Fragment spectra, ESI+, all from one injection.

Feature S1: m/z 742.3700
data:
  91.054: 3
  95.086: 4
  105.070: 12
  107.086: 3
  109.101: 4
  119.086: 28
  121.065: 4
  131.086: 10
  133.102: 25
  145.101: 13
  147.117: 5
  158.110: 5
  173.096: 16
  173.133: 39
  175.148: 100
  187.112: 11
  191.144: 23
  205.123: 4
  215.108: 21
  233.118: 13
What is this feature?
By mass alone: 173.133 C13H17+, 147.117 C11H15+, 145.101 C11H13+, 133.102 C10H13+, 131.086 C10H11+, 119.086 C9H11+, 105.070 C8H9+. Eluted at 210 s.

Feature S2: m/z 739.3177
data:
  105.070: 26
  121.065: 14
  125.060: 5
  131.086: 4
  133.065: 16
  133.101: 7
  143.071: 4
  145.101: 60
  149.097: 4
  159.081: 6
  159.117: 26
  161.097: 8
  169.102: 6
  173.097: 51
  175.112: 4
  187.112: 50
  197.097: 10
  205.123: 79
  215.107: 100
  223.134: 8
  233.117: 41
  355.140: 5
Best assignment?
Tentative composition C36H51O16+. This ion alone may not settle the call. Estimated probability 0.88. Eluted at 210 s.
Annotated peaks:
- m/z 105.070 C8H9+
- m/z 121.065 C8H9O+
- m/z 125.060 C7H9O2+
- m/z 131.086 C10H11+
- m/z 133.065 C9H9O+
- m/z 133.101 C10H13+
- m/z 143.071 C7H11O3+
- m/z 145.101 C11H13+
- m/z 149.097 C10H13O+
- m/z 159.081 C11H11O+
- m/z 159.117 C12H15+
- m/z 161.097 C11H13O+
- m/z 169.102 C13H13+
- m/z 173.097 C12H13O+
- m/z 187.112 C13H15O+
- m/z 197.097 C14H13O+
- m/z 205.123 C13H17O2+
- m/z 215.107 C14H15O2+
- m/z 233.117 C14H17O3+
- m/z 355.140 C17H23O8+

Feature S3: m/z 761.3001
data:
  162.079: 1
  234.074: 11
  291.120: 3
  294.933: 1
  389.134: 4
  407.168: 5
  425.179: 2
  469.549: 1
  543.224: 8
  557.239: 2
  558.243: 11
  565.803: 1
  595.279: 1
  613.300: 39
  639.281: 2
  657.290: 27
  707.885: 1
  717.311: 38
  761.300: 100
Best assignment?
C36H50NaO16+; most likely C36H50O16 as [M+Na]+. No structure assigned. Estimated probability 0.87. Eluted at 210 s.
Annotated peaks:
- m/z 291.120 C14H20NaO5+
- m/z 389.134 C31H17+
- m/z 407.168 C19H28NaO8+
- m/z 425.179 C19H30NaO9+
- m/z 557.239 C30H37O10+
- m/z 558.243 C28H39NaO10+•
- m/z 639.281 C35H43O11+
- m/z 717.311 C35H50NaO14+ loss of CO2
- m/z 761.300 precursor

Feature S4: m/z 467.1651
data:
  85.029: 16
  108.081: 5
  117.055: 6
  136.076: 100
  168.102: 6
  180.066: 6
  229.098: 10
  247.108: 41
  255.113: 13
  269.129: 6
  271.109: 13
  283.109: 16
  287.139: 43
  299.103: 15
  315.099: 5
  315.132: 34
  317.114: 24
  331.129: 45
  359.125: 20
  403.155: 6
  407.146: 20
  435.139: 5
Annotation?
By mass alone: 136.076 C8H10NO+, 117.055 C5H9O3+, 85.029 C4H5O2+. Ranked ion formulas (unconfirmed): C21H27N2O10+ (97% of fragment height). Eluted at 210 s.

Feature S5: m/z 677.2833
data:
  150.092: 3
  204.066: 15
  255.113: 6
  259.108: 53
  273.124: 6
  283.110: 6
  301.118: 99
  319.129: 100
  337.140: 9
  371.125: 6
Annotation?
Tentative composition C35H41N4O10+. This scan alone may not settle the call. Estimated probability 0.83. Eluted at 210 s.
Annotated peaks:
- m/z 204.066 C11H10NO3+
- m/z 255.113 C15H15N2O2+
- m/z 259.108 C14H15N2O3+
- m/z 273.124 C15H17N2O3+
- m/z 301.118 C16H17N2O4+
- m/z 319.129 C16H19N2O5+
- m/z 337.140 C16H21N2O6+
- m/z 371.125 C19H19N2O6+

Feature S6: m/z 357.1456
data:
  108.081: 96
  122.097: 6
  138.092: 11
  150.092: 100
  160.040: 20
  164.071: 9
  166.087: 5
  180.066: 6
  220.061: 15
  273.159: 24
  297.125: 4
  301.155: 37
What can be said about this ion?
Tentative composition C19H21N2O5+. Estimated probability 0.51. Eluted at 211 s.
Annotated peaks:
- m/z 108.081 C7H10N+
- m/z 122.097 C8H12N+
- m/z 138.092 C8H12NO+
- m/z 150.092 C9H12NO+
- m/z 160.040 C9H6NO2+
- m/z 164.071 C9H10NO2+
- m/z 166.087 C9H12NO2+
- m/z 180.066 C9H10NO3+
- m/z 220.061 C11H10NO4+
- m/z 273.159 C16H21N2O2+ loss of C3O3
- m/z 301.155 C17H21N2O3+ loss of C2O2

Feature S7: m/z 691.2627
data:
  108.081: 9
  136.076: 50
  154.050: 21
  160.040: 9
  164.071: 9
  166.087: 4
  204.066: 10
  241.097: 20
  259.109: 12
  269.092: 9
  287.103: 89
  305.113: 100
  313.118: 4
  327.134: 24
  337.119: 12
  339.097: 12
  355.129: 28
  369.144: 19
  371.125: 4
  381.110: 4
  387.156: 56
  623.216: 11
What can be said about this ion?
Tentative composition C35H39N4O11+. Estimated probability 0.68. Eluted at 212 s.
Annotated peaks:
- m/z 108.081 C7H10N+
- m/z 136.076 C8H10NO+
- m/z 154.050 C7H8NO3+
- m/z 160.040 C9H6NO2+
- m/z 164.071 C9H10NO2+
- m/z 204.066 C11H10NO3+
- m/z 241.097 C14H13N2O2+
- m/z 259.109 C14H15N2O3+
- m/z 269.092 C15H13N2O3+
- m/z 287.103 C15H15N2O4+
- m/z 305.113 C15H17N2O5+
- m/z 313.118 C17H17N2O4+
- m/z 327.134 C18H19N2O4+
- m/z 339.097 C18H15N2O5+
- m/z 355.129 C19H19N2O5+
- m/z 369.144 C20H21N2O5+
- m/z 371.125 C19H19N2O6+
- m/z 381.110 C20H17N2O6+
- m/z 387.156 C20H23N2O6+
- m/z 623.216 C34H31N4O8+ loss of CH8O3

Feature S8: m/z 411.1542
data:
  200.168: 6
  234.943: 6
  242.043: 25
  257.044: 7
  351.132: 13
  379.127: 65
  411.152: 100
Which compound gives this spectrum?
Reads as metal adduct ion. Estimated probability 0.59. Eluted at 212 s.

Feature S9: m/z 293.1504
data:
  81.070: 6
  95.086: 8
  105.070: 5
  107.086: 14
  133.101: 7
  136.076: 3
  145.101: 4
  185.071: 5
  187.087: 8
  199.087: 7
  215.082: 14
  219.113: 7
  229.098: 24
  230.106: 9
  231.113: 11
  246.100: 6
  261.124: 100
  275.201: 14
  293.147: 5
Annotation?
Tentative composition C15H21N2O4+. This ion alone may not settle the call. Estimated probability 0.80. Eluted at 213 s.
Annotated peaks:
- m/z 81.070 C6H9+
- m/z 95.086 C7H11+
- m/z 105.070 C8H9+
- m/z 107.086 C8H11+
- m/z 133.101 C10H13+
- m/z 145.101 C11H13+
- m/z 187.087 C11H11N2O+
- m/z 199.087 C12H11N2O+ loss of C3H10O3
- m/z 215.082 C12H11N2O2+ loss of C3H10O2
- m/z 219.113 C12H15N2O2+ loss of C3H6O2
- m/z 229.098 C13H13N2O2+ loss of C2H8O2
- m/z 231.113 C13H15N2O2+ loss of C2H6O2
- m/z 261.124 C14H17N2O3+ loss of CH4O
- m/z 293.147 precursor

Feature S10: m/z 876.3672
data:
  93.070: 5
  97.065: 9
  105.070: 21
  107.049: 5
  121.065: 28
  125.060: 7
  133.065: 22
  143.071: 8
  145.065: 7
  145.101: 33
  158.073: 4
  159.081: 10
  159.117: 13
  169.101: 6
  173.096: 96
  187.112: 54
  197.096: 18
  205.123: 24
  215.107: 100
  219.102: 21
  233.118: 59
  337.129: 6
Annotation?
By mass alone: 169.101 C13H13+, 159.117 C12H15+, 145.101 C11H13+, 143.071 C7H11O3+, 125.060 C7H9O2+, 121.065 C8H9O+, 105.070 C8H9+, 97.065 C6H9O+. Eluted at 213 s.

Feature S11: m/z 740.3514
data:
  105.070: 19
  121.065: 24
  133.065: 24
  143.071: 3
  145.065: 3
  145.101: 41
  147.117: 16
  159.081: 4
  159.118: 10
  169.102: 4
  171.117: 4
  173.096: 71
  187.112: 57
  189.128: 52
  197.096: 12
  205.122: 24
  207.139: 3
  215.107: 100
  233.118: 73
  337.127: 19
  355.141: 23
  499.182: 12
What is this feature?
Tentative composition C36H54NO15+. Estimated probability 0.64. Eluted at 214 s.
Annotated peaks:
- m/z 105.070 C8H9+
- m/z 121.065 C8H9O+
- m/z 133.065 C9H9O+
- m/z 145.101 C11H13+
- m/z 147.117 C11H15+
- m/z 173.096 C12H13O+
- m/z 187.112 C13H15O+
- m/z 189.128 C13H17O+
- m/z 197.096 C14H13O+
- m/z 205.122 C13H17O2+
- m/z 215.107 C14H15O2+
- m/z 233.118 C14H17O3+
- m/z 355.141 C20H21NO5+•
- m/z 499.182 C23H31O12+

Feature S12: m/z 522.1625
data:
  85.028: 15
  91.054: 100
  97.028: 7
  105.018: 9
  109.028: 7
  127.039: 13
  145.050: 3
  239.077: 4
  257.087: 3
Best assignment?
Ranked ion formulas (unconfirmed): C24H28NO12+ (91% of fragment height). Top candidate: [M+NH4]+ of C24H24O12. If C24H28NO12+: peaks explained: 239.077 C8H15O8+, 127.039 C6H7O3+, 109.028 C6H5O2+, 105.018 C3H5O4+, 97.028 C5H5O2+, 91.054 C7H7+, 85.028 C4H5O2+. Eluted at 215 s.

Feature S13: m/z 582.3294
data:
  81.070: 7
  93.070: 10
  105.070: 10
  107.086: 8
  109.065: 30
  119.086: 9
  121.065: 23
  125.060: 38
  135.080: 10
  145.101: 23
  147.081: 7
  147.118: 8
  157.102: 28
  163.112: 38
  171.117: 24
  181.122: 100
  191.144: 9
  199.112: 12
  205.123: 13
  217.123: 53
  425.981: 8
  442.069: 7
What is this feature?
By mass alone: 171.117 C13H15+, 163.112 C11H15O+, 157.102 C12H13+, 145.101 C11H13+, 125.060 C7H9O2+, 121.065 C8H9O+, 119.086 C9H11+, 109.065 C7H9O+, 107.086 C8H11+, 105.070 C8H9+, 93.070 C7H9+, 81.070 C6H9+. Ranked ion formulas (unconfirmed): C30H48NO10+ (90% of fragment height). Eluted at 215 s.

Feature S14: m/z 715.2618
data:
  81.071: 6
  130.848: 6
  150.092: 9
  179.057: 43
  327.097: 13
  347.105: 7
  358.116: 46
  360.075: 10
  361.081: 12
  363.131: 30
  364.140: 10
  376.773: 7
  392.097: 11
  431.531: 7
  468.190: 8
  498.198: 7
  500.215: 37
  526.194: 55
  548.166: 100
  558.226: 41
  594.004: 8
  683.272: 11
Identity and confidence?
By mass alone: 150.092 C9H12NO+, 81.071 C6H9+. Eluted at 216 s.

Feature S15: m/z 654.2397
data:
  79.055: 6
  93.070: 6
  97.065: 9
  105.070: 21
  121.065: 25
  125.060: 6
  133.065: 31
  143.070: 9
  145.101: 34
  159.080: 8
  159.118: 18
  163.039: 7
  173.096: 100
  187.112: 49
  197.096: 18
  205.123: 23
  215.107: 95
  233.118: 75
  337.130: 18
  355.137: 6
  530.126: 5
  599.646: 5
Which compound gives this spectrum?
Ranked ion formulas (unconfirmed): C30H40NO15+ (98% of fragment height). Top candidate: [M+NH4]+ of C30H36O15. If C30H40NO15+: main product ions: 337.130 C17H21O7+, 233.118 C14H17O3+, 215.107 C14H15O2+, 205.123 C13H17O2+, 197.096 C14H13O+, 187.112 C13H15O+, 173.096 C12H13O+, 163.039 C9H7O3+, 159.118 C12H15+, 159.080 C11H11O+, 145.101 C11H13+, 143.070 C7H11O3+, 133.065 C9H9O+, 125.060 C7H9O2+, 121.065 C8H9O+, 105.070 C8H9+, 97.065 C6H9O+, 93.070 C7H9+, 79.055 C6H7+. Eluted at 217 s.

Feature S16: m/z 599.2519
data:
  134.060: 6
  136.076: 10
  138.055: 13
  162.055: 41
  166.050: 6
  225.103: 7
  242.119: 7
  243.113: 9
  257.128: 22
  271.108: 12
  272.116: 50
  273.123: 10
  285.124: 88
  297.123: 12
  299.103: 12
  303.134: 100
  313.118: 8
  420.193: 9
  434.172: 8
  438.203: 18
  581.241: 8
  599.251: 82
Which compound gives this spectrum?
C33H35N4O7+; most likely C33H34N4O7 as [M+H]+. No structure assigned. Class: Tetrapyrroles and derivatives. Estimated probability 0.86. Eluted at 218 s.
Annotated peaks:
- m/z 134.060 C8H8NO+
- m/z 136.076 C8H10NO+
- m/z 138.055 C7H8NO2+
- m/z 162.055 C9H8NO2+
- m/z 166.050 C8H8NO3+
- m/z 225.103 C14H13N2O+
- m/z 243.113 C14H15N2O2+
- m/z 257.128 C15H17N2O2+
- m/z 271.108 C15H15N2O3+
- m/z 272.116 C15H16N2O3+•
- m/z 273.123 C15H17N2O3+
- m/z 285.124 C16H17N2O3+
- m/z 297.123 C17H17N2O3+
- m/z 299.103 C16H15N2O4+
- m/z 303.134 C16H19N2O4+
- m/z 313.118 C17H17N2O4+
- m/z 420.193 C24H26N3O4+
- m/z 434.172 C24H24N3O5+
- m/z 438.203 C24H28N3O5+
- m/z 581.241 C33H33N4O6+ loss of H2O
- m/z 599.251 precursor
Ranked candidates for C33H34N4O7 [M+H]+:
- 0.06 C=CC1=C(C)C(=Cc2[nH]c(C=C3N=C(C=C4NC(=O)C(C)=C4C4CO4)C(C)=C3CCC(=O)O)c(CCC(=O)O)c2C)NC1=O (in silico)
- 0.03 C=CC1=C(C)C(=Cc2[nH]c(C(=O)c3[nH]c(C=C4NC(=O)C(C)=C4CCC(=O)O)c(CCC(=O)O)c3C)c(C)c2C=C)NC1=O
- 0.03 C=CC1=C(C)C(=Cc2[nH]c(C(=O)c3[nH]c(C=C4NC(=O)C(C)=C4C=C)c(C)c3CCC(=O)O)c(CCC(=O)O)c2C)NC1=O
- 0.88 not listed

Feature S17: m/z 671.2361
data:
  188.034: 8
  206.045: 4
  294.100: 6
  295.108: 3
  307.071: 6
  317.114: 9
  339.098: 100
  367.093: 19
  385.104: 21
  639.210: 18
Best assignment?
Tentative composition C35H35N4O10+. Estimated probability 0.70. Eluted at 218 s.
Annotated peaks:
- m/z 188.034 C10H6NO3+
- m/z 307.071 C17H11N2O4+
- m/z 317.114 C16H17N2O5+
- m/z 339.098 C18H15N2O5+
- m/z 367.093 C19H15N2O6+
- m/z 385.104 C19H17N2O7+
- m/z 639.210 C34H31N4O9+ loss of CH4O

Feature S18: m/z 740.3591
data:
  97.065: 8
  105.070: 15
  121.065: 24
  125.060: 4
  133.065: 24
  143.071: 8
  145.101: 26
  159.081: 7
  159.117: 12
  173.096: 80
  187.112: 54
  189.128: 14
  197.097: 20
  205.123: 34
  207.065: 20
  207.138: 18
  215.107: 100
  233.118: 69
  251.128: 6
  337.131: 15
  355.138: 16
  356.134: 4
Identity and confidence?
By mass alone: 159.117 C12H15+, 145.101 C11H13+, 143.071 C7H11O3+, 121.065 C8H9O+, 105.070 C8H9+, 97.065 C6H9O+. Ranked ion formulas (unconfirmed): C47H50NO7+ (96% of fragment height). Eluted at 219 s.

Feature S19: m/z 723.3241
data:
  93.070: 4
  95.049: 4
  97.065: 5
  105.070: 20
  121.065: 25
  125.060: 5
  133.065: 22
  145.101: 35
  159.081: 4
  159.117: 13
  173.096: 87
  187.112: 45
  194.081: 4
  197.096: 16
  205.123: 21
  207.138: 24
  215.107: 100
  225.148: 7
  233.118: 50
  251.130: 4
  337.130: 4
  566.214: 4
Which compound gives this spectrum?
Ranked ion formulas (unconfirmed): C36H51O15+ (95% of fragment height). Top candidate: [M+H]+ of C36H50O15. If C36H51O15+: peaks explained: 233.118 C14H17O3+, 225.148 C13H21O3+, 215.107 C14H15O2+, 207.138 C13H19O2+, 205.123 C13H17O2+, 197.096 C14H13O+, 187.112 C13H15O+, 173.096 C12H13O+, 159.117 C12H15+, 159.081 C11H11O+, 145.101 C11H13+, 133.065 C9H9O+, 125.060 C7H9O2+, 121.065 C8H9O+, 105.070 C8H9+, 97.065 C6H9O+, 95.049 C6H7O+, 93.070 C7H9+. Eluted at 219 s.

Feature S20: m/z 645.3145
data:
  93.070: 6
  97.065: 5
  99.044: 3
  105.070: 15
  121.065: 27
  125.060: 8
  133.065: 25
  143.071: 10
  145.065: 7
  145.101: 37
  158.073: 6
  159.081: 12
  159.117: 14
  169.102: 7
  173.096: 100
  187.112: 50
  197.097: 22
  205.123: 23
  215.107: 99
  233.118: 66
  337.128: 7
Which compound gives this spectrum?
By mass alone: 169.102 C13H13+, 159.117 C12H15+, 145.101 C11H13+, 143.071 C7H11O3+, 125.060 C7H9O2+, 121.065 C8H9O+, 105.070 C8H9+, 97.065 C6H9O+, 93.070 C7H9+. Ranked ion formulas (unconfirmed): C31H49O14+ (100% of fragment height). Eluted at 221 s.

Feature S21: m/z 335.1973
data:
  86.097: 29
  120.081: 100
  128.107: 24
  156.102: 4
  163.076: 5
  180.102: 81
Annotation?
Tentatively COC(=O)C(Cc1ccccc1)NC(=O)C(CC(C)C)NC(C)=O or a related isomer (C18H26N2O4, [M+H]+). Class: Carboxylic acids and derivatives. Estimated probability 0.63. Eluted at 222 s.
Annotated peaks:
- m/z 86.097 C5H12N+
- m/z 120.081 C8H10N+
- m/z 128.107 C7H14NO+
- m/z 163.076 C10H11O2+
- m/z 180.102 C10H14NO2+
Ranked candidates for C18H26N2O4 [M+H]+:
- 0.63 COC(=O)C(Cc1ccccc1)NC(=O)C(CC(C)C)NC(C)=O
- 0.37 not listed

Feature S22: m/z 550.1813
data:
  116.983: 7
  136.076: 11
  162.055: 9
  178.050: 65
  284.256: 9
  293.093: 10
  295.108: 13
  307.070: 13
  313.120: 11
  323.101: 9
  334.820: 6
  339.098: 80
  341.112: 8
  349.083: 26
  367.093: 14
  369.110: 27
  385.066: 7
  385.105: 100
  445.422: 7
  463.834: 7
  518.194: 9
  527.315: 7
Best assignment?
Tentative composition C28H28N3O9+. This scan alone may not settle the call. Estimated probability 0.86. Eluted at 222 s.
Annotated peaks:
- m/z 136.076 C8H10NO+
- m/z 162.055 C9H8NO2+
- m/z 178.050 C9H8NO3+
- m/z 293.093 C17H13N2O3+
- m/z 295.108 C17H15N2O3+
- m/z 307.070 C14H13NO7+•
- m/z 313.120 C20H15N3O+•
- m/z 339.098 C18H15N2O5+
- m/z 349.083 C19H13N2O5+
- m/z 367.093 C19H15N2O6+
- m/z 369.110 C19H17N2O6+
- m/z 385.066 C18H13N2O8+
- m/z 385.105 C19H17N2O7+

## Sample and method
Organism: Cucumis melo (melon)
Instrument: Q Exactive
Study design: Melon leaves were inoculated with Pseudomonas chlororaphis, Bacbacillus subtilis, a triple mutant, or combinations, to see how bacterization changes the leaf metabolome. Untreated leaves serve as controls, sampled 5 days after treatment.
Sample metadata: material: leaves; time: 5 days; treatment: Bacillus subtilis triple mutant alone
Title: bacterized leaves
Tags: Leaves changes after bacterization
